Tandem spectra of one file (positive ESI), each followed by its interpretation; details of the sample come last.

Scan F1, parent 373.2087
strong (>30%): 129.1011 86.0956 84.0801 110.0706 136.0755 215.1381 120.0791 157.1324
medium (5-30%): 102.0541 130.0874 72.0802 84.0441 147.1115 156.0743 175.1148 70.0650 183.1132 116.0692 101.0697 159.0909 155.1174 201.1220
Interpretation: Small ions: 155.1174 C8H15N2O+, 147.1115 C6H15N2O2+, 136.0755 C8H10NO+, 116.0692 C5H10NO2+, 102.0541 C4H8NO2+, 101.0697 C4H9N2O+, 86.0956 C5H12N+, 84.0801 C5H10N+, 84.0441 C4H6NO+, 72.0802 C4H10N+, 70.0650 C4H8N+. Commonly read as 136.0755 (tyrosine immonium), 86.0956 (leucine or isoleucine immonium), 84.0801 (lysine or pipecolate immonium), though other structures fit. tR 2.3 min.

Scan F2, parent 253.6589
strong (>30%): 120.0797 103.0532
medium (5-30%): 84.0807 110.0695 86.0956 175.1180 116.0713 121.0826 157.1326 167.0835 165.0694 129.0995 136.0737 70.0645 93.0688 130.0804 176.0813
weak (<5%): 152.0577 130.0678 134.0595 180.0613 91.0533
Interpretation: Not annotated. tR 2.5 min.

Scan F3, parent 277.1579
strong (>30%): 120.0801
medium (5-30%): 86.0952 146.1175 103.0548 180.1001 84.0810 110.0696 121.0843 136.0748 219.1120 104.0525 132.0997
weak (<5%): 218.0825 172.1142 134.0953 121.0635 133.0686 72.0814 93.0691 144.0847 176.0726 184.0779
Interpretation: Small ions: 146.1175 C7H16NO2+, 86.0952 C5H12N+, 84.0810 C5H10N+. Commonly read as 86.0952 (leucine or isoleucine immonium), though other structures fit. Formula candidates: C12H25N2O3S+ (82% of fragment height). tR 3.0 min.

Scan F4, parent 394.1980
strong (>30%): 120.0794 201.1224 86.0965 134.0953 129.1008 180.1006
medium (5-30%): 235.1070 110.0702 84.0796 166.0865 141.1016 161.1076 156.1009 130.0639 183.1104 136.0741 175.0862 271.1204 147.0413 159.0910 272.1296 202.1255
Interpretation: [M+H]+ of C19H27N3O6; a weak lead is Leu-Asp-Phe, CC(C)CC(N)C(=O)NC(CC(=O)O)C(=O)NC(Cc1ccccc1)C(=O)O or something close to it. tR 3.1 min.
Annotated peaks: 271.1204 = C16H17NO3+• | 235.1070 = C12H15N2O3+ | 201.1224 = C9H17N2O3+ | 183.1104 = C9H15N2O2+ | 180.1006 = C10H14NO2+ | 175.0862 = C10H11N2O+ | 159.0910 = C10H11N2+ | 156.1009 = C8H14NO2+ | 147.0413 = C7H5N3O+• | 141.1016 = C7H13N2O+ | 136.0741 = C8H10NO+ | 134.0953 = C9H12N+ | 130.0639 = C9H8N+ | 129.1008 = C6H13N2O+ | 110.0702 = C5H8N3+ | 86.0965 = C5H12N+ | 84.0796 = C5H10N+

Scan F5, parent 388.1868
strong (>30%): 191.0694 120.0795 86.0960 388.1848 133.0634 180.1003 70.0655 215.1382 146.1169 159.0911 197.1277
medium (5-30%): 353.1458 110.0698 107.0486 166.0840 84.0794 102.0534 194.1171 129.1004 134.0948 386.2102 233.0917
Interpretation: Losses from the precursor: H2O + NH3 to 353.1458. Small ions: 102.0534 C4H8NO2+, 86.0960 C5H12N+, 84.0794 C5H10N+, 70.0655 C4H8N+. Commonly read as 86.0960 (leucine or isoleucine immonium), 84.0794 (lysine or pipecolate immonium), 70.0655 (proline immonium), though other structures fit. Formula candidates: C20H26N3O5+ (97% of fragment height). tR 3.3 min.

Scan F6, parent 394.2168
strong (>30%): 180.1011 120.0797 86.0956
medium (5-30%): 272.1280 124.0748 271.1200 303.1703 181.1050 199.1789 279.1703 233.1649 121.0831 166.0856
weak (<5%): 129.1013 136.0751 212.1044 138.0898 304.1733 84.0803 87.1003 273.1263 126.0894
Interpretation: Small ions: 86.0956 C5H12N+. Commonly read as 86.0956 (leucine or isoleucine immonium), though other structures fit. tR 3.3 min.

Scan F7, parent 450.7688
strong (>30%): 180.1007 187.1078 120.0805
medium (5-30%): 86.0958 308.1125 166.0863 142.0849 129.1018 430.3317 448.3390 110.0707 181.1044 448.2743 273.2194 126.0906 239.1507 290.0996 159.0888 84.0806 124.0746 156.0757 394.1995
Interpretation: Small ions: 166.0863 C9H12NO2+, 86.0958 C5H12N+, 84.0806 C5H10N+. Commonly read as 86.0958 (leucine or isoleucine immonium), though other structures fit. tR 3.5 min.

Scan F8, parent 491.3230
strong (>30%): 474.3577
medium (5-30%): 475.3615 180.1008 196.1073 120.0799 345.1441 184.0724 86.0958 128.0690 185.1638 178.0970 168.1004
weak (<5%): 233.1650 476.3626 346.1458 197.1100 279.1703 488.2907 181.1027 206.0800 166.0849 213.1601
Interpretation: C26H43N4O5+; most likely C26H42N4O5 as [M+H]+. No structure assigned. Much of the strong signal is not assigned to this ion. tR 3.6 min.

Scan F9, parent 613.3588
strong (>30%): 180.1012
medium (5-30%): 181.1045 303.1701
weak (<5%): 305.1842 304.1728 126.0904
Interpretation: Ion formula probably C33H49N4O7+. tR 4.0 min.
Annotated peaks: 305.1842 = C17H25N2O3+ | 180.1012 = C10H14NO2+

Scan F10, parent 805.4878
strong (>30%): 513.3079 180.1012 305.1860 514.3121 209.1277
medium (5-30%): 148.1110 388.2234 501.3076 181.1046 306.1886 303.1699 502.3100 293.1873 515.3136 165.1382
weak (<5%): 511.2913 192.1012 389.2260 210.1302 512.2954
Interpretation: Small ions: 165.1382 C10H17N2+, 148.1110 C10H14N+. tR 4.2 min.

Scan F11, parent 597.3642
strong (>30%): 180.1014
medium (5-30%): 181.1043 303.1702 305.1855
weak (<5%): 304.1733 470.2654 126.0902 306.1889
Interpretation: [M+H]+ of C33H48N4O6, probably Stercobilinogen, CCC1C(=O)NC(Cc2[nH]c(Cc3[nH]c(CC4NC(=O)C(C)C4CC)c(C)c3CCC(=O)O)c(CCC(=O)O)c2C)C1C. Class: Tetrapyrroles and derivatives. tR 4.6 min.
Chance of each structure for C33H48N4O6 [M+H]+: Stercobilinogen, CCC1C(=O)NC(Cc2[nH]c(Cc3[nH]c(CC4NC(=O)C(C)C4CC)c(C)c3CCC(=O)O)c(CCC(=O)O)c2C)C1C: 71% | other: 29%
Annotated peaks: 180.1014 = C10H14NO2+

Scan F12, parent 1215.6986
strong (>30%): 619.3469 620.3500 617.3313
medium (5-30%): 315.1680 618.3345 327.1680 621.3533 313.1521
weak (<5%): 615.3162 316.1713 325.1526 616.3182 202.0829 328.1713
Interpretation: Ion formula probably C66H96N8NaO12+. Much of the strong signal is not assigned to this ion. tR 4.7 min.

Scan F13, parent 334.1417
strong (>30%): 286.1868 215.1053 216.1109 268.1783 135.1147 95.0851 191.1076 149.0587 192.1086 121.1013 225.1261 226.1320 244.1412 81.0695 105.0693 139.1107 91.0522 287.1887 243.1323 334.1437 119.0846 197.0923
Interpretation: Ion formula probably C19H21NNaO3+. Another ion of the same compound would help confirm this. tR 5.2 min.

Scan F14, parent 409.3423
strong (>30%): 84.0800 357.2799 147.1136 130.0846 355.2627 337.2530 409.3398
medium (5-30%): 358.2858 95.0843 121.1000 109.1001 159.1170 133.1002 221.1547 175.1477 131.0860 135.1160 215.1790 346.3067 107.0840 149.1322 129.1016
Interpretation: A weak lead: FA 18:2 amide of lysine, C24H44N2O3, [M+H]+. tR 5.3 min.
Annotated peaks: 346.3067 = C23H40NO+ (CH5NO2 lost) | 215.1790 = C16H23+ | 175.1477 = C13H19+ | 149.1322 = C11H17+ | 135.1160 = C10H15+ | 133.1002 = C10H13+ | 130.0846 = C6H12NO2+ | 129.1016 = C6H13N2O+ | 121.1000 = C9H13+ | 109.1001 = C8H13+ | 107.0840 = C8H11+ | 95.0843 = C7H11+ | 84.0800 = C5H10N+

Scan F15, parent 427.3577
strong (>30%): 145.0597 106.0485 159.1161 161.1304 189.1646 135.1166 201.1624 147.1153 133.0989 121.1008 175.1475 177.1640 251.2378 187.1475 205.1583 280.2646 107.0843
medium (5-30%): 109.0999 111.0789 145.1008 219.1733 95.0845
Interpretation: The ion is C29H47O2+. Class: Prenol lipids. This scan alone may not settle the call. tR 5.6 min.
Annotated peaks: 219.1733 = C15H23O+ | 205.1583 = C14H21O+ | 201.1624 = C15H21+ | 187.1475 = C14H19+ | 175.1475 = C13H19+ | 161.1304 = C12H17+ | 159.1161 = C12H15+ | 147.1153 = C11H15+ | 145.1008 = C11H13+ | 135.1166 = C10H15+ | 121.1008 = C9H13+ | 111.0789 = C7H11O+ | 109.0999 = C8H13+ | 107.0843 = C8H11+ | 95.0845 = C7H11+

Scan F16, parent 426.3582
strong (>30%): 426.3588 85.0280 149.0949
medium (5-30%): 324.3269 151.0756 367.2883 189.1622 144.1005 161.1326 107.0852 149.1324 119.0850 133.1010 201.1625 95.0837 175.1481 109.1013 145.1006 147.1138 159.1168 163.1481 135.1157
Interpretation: Formula candidates: C25H48NO4+ (77% of fragment height). If right, neutral C25H47NO4, [M+H]+. Assuming C25H48NO4+: fragments: 201.1625 C15H21+, 189.1622 C14H21+, 175.1481 C13H19+, 163.1481 C12H19+, 159.1168 C12H15+, 149.1324 C11H17+, 149.0949 C10H13O+, 145.1006 C11H13+, 144.1005 C7H14NO2+, 135.1157 C10H15+, 133.1010 C10H13+, 119.0850 C9H11+, 109.1013 C8H13+, 107.0852 C8H11+, 95.0837 C7H11+, 85.0280 C4H5O2+. tR 6.0 min.

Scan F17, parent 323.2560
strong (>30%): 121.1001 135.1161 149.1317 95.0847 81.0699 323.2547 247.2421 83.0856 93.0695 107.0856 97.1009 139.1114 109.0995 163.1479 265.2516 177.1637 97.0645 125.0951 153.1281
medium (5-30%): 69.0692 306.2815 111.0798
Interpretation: Ion formula probably C20H35O3+. tR 6.0 min.
Annotated peaks: 323.2547 = precursor | 265.2516 = C18H33O+ (C2H2O2 lost) | 247.2421 = C18H31+ (C2H4O3 lost) | 177.1637 = C13H21+ | 163.1479 = C12H19+ | 149.1317 = C11H17+ | 139.1114 = C9H15O+ | 135.1161 = C10H15+ | 125.0951 = C8H13O+ | 121.1001 = C9H13+ | 111.0798 = C7H11O+ | 109.0995 = C8H13+ | 107.0856 = C8H11+ | 97.1009 = C7H13+ | 97.0645 = C6H9O+ | 95.0847 = C7H11+ | 93.0695 = C7H9+ | 83.0856 = C6H11+ | 81.0699 = C6H9+ | 69.0692 = C5H9+

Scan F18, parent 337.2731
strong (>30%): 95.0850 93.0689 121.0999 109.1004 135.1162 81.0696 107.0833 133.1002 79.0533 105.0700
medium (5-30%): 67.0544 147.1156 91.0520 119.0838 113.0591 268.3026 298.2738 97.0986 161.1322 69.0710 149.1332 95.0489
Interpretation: A weak lead: MG 18:2, C21H38O4, [M+H-H2O]+. tR 6.3 min.
Annotated peaks: 161.1322 = C12H17+ | 147.1156 = C11H15+ | 135.1162 = C10H15+ | 133.1002 = C10H13+ | 121.0999 = C9H13+ | 119.0838 = C9H11+ | 113.0591 = C6H9O2+ | 109.1004 = C8H13+ | 105.0700 = C8H9+ | 95.0850 = C7H11+ | 95.0489 = C6H7O+ | 93.0689 = C7H9+ | 81.0696 = C6H9+ | 79.0533 = C6H7+ | 67.0544 = C5H7+

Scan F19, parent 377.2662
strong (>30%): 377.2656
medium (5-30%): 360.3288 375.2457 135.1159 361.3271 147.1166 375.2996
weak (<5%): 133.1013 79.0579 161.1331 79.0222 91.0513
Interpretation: Ion formula probably C21H38NaO4+. Another ion of the same compound would help confirm this. tR 6.3 min.

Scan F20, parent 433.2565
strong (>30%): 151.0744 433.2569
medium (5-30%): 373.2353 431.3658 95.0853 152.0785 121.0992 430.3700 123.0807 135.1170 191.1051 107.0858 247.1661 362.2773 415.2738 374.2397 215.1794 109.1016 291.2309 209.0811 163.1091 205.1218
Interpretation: Small ions: 135.1170 C10H15+, 123.0807 C8H11O+, 109.1016 C8H13+, 107.0858 C8H11+, 95.0853 C7H11+. tR 6.5 min.

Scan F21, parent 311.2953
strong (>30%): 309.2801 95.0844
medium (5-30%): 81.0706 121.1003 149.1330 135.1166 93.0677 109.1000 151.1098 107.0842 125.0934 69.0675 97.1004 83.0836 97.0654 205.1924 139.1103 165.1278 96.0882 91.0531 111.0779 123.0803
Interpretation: Small ions: 109.1000 C8H13+, 107.0842 C8H11+, 97.1004 C7H13+, 95.0844 C7H11+, 91.0531 C7H7+. tR 6.5 min.

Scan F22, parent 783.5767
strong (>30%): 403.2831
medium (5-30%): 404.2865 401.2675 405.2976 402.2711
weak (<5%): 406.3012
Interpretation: Ion formula probably C46H80NaO8+. tR 6.7 min.
Annotated peaks: 403.2831 = C25H39O4+ | 401.2675 = C25H37O4+

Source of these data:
Organism or sample type: Homo sapiens
Mass spectrometer: maXis
Study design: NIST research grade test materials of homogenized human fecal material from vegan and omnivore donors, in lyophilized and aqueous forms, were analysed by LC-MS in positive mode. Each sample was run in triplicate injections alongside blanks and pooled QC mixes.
Preparation in this study: Fecal reference materials analysed by LC-QTOF (maXis) in positive polarity; blanks and pooled QC mix injected between sample batches.
Material: homogenized human fecal material
Method: positive polarity, maXis Q-TOF
Study: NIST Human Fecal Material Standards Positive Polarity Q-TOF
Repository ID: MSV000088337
